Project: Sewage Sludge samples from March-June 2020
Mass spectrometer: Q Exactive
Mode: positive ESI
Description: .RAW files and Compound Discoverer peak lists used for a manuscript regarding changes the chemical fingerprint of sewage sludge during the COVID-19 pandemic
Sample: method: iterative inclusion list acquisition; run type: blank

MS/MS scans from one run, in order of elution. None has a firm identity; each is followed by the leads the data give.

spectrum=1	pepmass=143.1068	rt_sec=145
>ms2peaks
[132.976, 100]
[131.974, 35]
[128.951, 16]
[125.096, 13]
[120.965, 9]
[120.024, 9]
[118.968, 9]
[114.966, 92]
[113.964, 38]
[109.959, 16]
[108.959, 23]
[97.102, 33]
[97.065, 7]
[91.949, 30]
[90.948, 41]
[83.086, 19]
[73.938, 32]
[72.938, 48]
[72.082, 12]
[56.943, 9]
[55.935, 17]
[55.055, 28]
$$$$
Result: Likely formula C8H14O2 ([M+H]+, ion C8H15O2+). Much of the strong signal is not assigned to this ion.

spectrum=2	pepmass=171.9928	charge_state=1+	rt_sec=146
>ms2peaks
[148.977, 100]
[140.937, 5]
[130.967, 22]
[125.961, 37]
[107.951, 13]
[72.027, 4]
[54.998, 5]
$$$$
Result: Reads as inorganic or metal-containing ion.

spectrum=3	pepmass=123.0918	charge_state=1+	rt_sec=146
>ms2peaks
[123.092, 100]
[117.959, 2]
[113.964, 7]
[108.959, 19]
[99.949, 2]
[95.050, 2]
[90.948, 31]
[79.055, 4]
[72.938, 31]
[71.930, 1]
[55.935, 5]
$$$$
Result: Tentative composition C7H11N2+. The call may need more than this one scan.

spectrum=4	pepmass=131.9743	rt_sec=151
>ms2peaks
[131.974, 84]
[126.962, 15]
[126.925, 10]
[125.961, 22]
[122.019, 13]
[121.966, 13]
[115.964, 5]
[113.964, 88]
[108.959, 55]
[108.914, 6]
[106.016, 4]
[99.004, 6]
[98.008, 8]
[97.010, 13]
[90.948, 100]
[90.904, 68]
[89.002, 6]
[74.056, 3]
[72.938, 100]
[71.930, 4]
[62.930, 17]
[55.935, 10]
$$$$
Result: Reads as inorganic or metal-containing ion.

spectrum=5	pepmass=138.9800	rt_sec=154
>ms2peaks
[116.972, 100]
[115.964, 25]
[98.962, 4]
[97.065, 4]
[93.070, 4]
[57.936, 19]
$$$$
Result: Reads as nickel adduct ion (NiC4H5N2+).

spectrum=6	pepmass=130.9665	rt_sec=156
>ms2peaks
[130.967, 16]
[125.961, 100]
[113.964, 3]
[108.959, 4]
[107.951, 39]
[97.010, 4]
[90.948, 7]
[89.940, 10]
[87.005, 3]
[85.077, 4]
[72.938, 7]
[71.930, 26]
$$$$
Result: Reads as inorganic or metal-containing ion.

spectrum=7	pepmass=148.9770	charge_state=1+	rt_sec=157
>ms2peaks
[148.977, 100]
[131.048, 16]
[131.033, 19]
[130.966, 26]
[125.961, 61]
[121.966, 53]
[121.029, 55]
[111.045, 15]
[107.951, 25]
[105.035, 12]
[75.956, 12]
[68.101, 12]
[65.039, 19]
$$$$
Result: Reads as inorganic or metal-containing ion.

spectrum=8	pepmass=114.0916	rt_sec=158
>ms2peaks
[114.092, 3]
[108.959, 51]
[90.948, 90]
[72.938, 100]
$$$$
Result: Tentative composition C6H12NO+. Much of the strong signal is not assigned to this ion.

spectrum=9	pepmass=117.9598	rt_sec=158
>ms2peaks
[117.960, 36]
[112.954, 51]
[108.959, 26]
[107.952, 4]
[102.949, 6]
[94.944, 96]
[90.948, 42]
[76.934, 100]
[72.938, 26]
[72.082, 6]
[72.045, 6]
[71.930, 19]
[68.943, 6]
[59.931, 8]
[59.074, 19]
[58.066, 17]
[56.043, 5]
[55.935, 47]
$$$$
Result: Reads as inorganic or metal-containing ion.

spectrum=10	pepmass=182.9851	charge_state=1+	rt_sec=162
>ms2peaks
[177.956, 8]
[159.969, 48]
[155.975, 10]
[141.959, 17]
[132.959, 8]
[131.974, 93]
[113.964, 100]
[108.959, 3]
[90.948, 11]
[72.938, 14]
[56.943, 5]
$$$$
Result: Reads as inorganic or metal-containing ion.

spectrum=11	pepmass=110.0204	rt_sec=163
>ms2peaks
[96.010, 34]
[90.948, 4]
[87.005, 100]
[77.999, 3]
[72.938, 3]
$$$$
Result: Reads as magnesium adduct ion (MgC2H4N3O+).

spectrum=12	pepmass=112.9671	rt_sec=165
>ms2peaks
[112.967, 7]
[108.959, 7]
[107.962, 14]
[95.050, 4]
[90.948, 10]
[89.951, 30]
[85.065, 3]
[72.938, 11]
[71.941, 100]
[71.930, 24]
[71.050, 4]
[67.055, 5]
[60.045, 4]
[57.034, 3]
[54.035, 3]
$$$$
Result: Reads as inorganic or metal-containing ion.

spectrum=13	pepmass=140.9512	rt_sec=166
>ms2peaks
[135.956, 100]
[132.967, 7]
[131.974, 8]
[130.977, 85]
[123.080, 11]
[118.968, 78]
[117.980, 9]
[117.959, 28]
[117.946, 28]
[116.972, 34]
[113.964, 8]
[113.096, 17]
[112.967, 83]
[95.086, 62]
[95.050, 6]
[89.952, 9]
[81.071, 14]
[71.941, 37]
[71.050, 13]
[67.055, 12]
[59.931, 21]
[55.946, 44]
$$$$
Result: Reads as inorganic or metal-containing ion.

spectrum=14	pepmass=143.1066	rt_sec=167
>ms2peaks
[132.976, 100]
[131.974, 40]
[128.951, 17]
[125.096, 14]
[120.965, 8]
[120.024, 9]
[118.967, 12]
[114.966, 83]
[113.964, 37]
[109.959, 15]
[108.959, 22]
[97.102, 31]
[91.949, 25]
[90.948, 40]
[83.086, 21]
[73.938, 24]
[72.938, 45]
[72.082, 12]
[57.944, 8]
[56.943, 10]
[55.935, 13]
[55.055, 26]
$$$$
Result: Likely formula C8H14O2 ([M+H]+, ion C8H15O2+). Much of the strong signal is not assigned to this ion.

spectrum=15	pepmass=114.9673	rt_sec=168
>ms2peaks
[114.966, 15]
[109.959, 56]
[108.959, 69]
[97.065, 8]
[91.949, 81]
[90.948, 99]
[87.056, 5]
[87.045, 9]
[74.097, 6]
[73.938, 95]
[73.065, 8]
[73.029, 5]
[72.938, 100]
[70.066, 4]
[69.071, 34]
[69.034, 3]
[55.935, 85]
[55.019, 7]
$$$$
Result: Reads as inorganic or metal-containing ion. A better scan would help confirm this.

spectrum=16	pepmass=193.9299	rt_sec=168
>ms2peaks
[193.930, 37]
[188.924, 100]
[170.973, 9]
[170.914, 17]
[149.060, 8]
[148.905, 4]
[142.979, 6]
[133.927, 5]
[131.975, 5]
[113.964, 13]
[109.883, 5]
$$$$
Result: Reads as inorganic or metal-containing ion. A better scan would help confirm this.

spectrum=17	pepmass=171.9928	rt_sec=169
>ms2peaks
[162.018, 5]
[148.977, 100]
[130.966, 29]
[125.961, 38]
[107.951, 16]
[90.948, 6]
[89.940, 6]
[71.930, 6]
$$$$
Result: Reads as inorganic or metal-containing ion.

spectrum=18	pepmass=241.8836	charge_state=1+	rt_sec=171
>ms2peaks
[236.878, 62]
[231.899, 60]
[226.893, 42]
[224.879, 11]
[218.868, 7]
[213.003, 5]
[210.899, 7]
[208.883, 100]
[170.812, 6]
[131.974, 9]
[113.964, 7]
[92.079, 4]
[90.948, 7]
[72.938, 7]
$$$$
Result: Reads as inorganic or metal-containing ion.

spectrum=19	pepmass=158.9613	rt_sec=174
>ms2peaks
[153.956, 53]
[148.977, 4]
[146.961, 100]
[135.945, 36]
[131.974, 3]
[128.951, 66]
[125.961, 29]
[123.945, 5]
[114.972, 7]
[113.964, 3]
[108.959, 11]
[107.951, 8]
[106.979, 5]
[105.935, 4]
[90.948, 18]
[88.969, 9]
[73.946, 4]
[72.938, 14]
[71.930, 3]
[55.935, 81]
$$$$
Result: Reads as inorganic or metal-containing ion.

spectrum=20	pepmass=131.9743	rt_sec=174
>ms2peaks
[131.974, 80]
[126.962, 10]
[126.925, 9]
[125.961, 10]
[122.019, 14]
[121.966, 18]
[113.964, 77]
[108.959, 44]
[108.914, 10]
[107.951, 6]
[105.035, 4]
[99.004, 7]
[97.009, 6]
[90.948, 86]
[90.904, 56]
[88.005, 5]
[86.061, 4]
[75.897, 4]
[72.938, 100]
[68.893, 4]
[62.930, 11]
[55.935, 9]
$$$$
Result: Reads as inorganic or metal-containing ion.

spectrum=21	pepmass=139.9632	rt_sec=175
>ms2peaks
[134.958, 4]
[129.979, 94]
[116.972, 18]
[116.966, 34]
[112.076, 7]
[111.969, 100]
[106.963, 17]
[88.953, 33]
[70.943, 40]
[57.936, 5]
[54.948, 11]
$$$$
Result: Reads as inorganic or metal-containing ion.

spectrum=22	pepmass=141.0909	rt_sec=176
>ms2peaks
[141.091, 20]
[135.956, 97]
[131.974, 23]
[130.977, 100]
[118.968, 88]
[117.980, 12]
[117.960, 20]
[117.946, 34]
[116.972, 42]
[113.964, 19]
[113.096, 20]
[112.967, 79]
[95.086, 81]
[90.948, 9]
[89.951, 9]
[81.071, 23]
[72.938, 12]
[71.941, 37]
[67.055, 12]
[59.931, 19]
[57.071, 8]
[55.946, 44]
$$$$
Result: Likely formula C8H12O2 ([M+H]+, ion C8H13O2+). Much of the strong signal is not assigned to this ion.
